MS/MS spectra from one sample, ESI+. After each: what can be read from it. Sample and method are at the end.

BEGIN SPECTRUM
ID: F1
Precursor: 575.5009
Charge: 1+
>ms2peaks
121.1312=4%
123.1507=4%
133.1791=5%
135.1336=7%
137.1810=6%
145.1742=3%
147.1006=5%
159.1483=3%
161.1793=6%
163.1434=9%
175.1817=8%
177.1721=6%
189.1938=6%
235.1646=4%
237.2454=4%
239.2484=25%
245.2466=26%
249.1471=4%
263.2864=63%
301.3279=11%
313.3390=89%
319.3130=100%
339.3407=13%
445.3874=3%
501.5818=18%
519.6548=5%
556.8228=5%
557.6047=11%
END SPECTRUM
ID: Best ion formula, uncertain: C37H67O4+. This scan alone may not settle the call. Eluted at 1348 s.

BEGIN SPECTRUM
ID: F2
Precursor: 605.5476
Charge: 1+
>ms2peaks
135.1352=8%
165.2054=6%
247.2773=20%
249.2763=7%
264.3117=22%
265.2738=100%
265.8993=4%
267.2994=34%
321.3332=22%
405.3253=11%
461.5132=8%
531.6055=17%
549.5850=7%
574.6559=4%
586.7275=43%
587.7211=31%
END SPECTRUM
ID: Ion formula C39H73O4+; adduct and structure open. This scan alone may not settle the call. Eluted at 1346 s.

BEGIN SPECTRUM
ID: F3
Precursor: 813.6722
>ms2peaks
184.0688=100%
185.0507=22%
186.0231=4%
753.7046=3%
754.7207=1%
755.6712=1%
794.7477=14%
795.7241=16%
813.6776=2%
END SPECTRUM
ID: Best ion formula, uncertain: C47H92N2O6P+. What was isolated is the M+2 isotope of that ion. Eluted at 1347 s.

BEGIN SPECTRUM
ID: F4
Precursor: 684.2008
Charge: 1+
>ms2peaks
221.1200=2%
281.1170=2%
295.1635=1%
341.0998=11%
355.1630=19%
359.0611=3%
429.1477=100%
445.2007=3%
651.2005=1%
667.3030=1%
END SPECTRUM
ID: Reads as siloxane background ion. This scan alone may not settle the call. Estimated probability 0.93. Eluted at 1306 s.

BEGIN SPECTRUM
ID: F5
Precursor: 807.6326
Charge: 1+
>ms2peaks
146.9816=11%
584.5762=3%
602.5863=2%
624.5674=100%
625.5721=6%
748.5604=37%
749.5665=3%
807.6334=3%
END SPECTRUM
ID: A weak lead: SM 40:2;O2, C45H89N2O6P, [M+Na]+. Estimated probability 0.51. Eluted at 1338 s.
Assigned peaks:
  146.9816 C2H5NaO4P+
  748.5604 C42H80NNaO6P+ loss of C3H9N
  807.6334 precursor

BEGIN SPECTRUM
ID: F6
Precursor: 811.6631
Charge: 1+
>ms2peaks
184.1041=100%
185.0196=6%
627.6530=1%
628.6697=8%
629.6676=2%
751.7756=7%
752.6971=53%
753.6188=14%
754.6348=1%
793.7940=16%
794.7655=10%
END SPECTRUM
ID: Ion formula C47H92N2O6P+; adduct and structure open. This scan alone may not settle the call. Some main peaks are unassigned, so the spectrum may be mixed. Eluted at 1330 s.

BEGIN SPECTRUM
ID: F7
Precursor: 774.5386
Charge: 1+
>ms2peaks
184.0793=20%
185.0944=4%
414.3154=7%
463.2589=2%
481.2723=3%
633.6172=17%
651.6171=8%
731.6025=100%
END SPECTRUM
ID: Best ion formula, uncertain: C43H78NNaO7P+. This scan alone may not settle the call. Some main peaks are unassigned, so the spectrum may be mixed. Eluted at 1316 s.

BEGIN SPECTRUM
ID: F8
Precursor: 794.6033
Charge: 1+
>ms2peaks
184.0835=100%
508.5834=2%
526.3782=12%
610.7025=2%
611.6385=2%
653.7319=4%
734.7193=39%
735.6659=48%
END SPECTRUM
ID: Best ion formula, uncertain: C46H85NO7P+. This scan alone may not settle the call. Some main peaks are unassigned, so the spectrum may be mixed. Eluted at 1299 s.

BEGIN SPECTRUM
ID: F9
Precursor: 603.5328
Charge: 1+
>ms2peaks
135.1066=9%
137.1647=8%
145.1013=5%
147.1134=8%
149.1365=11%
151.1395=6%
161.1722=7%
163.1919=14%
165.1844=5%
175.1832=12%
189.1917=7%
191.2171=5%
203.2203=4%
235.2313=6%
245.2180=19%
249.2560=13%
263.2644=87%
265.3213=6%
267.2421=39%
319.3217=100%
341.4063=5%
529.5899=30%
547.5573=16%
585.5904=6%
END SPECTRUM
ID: Ion formula C39H71O4+; adduct and structure open. This scan alone may not settle the call. Eluted at 1280 s.

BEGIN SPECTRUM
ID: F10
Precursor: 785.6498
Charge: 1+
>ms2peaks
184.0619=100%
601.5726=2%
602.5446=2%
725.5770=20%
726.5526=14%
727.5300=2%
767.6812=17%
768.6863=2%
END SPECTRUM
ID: Probably SM 40:2;O2, C45H89N2O6P, as [M+H]+. Estimated probability 0.86. Eluted at 1320 s.
Assigned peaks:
  184.0619 C11H8N2O+•

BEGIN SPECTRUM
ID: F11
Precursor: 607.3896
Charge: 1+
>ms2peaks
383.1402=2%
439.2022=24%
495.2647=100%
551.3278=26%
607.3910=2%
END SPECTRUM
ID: Likely formula C38H55O4P ([M+H]+, ion C38H56O4P+). Class: Organic phosphoric acids and derivatives. Estimated probability 0.88. Eluted at 1273 s.
Assigned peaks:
  439.2022 C26H32O4P+ loss of C12H24
  495.2647 C30H40O4P+ loss of C8H16
  551.3278 C34H48O4P+ loss of C4H8
  607.3910 precursor
Candidates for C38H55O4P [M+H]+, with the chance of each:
  CC(C)(C)c1ccc(OP(=O)(Oc2ccc(C(C)(C)C)cc2C(C)(C)C)Oc2ccc(C(C)(C)C)cc2C(C)(C)C)cc1 (in silico), p=0.16
  (2-tert-butylphenyl) bis(2,4-ditert-butylphenyl) phosphate, CC(C)(C)c1ccc(OP(=O)(Oc2ccccc2C(C)(C)C)Oc2ccc(C(C)(C)C)cc2C(C)(C)C)c(C(C)(C)C)c1, p=0.04
  not listed, p=0.80

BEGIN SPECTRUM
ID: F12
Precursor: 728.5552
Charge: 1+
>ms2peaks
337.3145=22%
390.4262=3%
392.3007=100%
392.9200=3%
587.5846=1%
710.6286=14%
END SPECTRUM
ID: Best ion formula, uncertain: C41H79NO7P+. Eluted at 1328 s.

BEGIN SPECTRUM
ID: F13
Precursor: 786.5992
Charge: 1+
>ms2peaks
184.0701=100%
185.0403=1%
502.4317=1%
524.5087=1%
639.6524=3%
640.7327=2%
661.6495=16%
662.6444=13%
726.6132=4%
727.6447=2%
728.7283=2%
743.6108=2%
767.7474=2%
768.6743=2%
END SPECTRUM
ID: Ion formula C44H85NO8P+; adduct and structure open. Eluted at 1312 s.

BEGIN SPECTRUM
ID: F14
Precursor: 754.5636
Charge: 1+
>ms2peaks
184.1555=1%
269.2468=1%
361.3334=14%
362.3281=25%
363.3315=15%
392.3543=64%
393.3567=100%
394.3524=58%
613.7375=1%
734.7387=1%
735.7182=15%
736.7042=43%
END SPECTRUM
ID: Best ion formula, uncertain: C43H79NO7P+. What was isolated is the M+2 isotope of that ion. Eluted at 1315 s.

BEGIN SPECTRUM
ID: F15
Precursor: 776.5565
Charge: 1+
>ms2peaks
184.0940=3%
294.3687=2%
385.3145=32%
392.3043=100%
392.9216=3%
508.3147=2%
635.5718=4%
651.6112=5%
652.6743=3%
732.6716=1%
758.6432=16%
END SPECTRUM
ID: Best ion formula, uncertain: C45H79NO7P+. This scan alone may not settle the call. Estimated probability 0.79. Eluted at 1292 s.

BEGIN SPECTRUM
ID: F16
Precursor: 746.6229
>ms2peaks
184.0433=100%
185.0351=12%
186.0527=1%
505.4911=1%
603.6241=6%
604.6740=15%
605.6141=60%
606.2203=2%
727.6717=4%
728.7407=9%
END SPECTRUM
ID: Best ion formula, uncertain: C42H86N2O6P+. What was isolated is the M+1 isotope of that ion. Estimated probability 0.60. Eluted at 1280 s.

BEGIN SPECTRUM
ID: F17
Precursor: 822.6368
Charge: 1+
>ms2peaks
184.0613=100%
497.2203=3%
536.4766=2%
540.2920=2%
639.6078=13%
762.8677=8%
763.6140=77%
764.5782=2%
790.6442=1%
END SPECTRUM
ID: Best ion formula, uncertain: C48H89NO7P+. This scan alone may not settle the call. Eluted at 1305 s.

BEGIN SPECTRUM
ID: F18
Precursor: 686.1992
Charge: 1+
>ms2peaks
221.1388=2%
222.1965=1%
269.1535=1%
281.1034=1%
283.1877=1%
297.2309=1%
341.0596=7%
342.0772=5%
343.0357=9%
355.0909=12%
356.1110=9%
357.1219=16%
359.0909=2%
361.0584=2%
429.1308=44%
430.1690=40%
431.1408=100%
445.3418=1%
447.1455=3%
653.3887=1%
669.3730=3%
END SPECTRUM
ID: Reads as siloxane background ion. This scan alone may not settle the call. Estimated probability 0.93. Eluted at 1308 s.

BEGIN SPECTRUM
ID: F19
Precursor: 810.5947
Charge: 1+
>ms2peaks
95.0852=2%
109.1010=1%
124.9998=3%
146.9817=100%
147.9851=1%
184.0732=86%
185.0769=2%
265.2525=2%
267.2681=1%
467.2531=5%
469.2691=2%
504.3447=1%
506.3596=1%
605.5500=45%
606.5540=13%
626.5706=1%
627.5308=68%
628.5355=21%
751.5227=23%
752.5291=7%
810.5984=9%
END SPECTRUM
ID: Ion formula C44H86NNaO8P+; adduct and structure open. This scan alone may not settle the call. Estimated probability 0.91. Eluted at 1322 s.
Assigned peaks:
  146.9817 C2H5NaO4P+
  467.2531 C23H41NaO6P+
  605.5500 C39H73O4+
  751.5227 C41H77NaO8P+ loss of C3H9N
  810.5984 precursor

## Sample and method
MS platform: LTQ Velos ETD
This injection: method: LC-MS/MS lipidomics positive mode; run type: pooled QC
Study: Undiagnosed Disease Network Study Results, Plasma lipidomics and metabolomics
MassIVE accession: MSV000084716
